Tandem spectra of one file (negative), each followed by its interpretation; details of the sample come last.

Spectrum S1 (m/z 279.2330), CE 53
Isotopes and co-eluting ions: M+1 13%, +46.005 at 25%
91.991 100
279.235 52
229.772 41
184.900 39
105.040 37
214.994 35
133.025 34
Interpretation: Best ion formula, uncertain: C18H31O2-. Some main peaks are unassigned, so the spectrum may be mixed. Elutes at 16.3 min.

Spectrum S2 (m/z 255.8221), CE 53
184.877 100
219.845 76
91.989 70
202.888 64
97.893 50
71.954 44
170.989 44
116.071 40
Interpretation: Likely inorganic or metal-containing ion. Confidence 0.80. Elutes at 16.3 min.

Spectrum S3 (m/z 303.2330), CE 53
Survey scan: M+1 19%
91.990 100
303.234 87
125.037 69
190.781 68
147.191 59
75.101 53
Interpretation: Best ion formula, uncertain: C20H31O2-. Some main peaks are unassigned, so the spectrum may be mixed. Elutes at 16.3 min.

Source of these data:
Organism or sample type: Mus musculus
Mass spectrometer: Thermo Q Exactive Orbitrap
Material: duodenum intestinal content
Treatment: vehicle (saline)
Time: 4 h after injection
Sample: treatment group: Vehicle; chromatography: HILIC; Merck SeQuant ZIC-HILIC (150 x 2.1 mm, 5 µm); sample source: Intestinal content
Data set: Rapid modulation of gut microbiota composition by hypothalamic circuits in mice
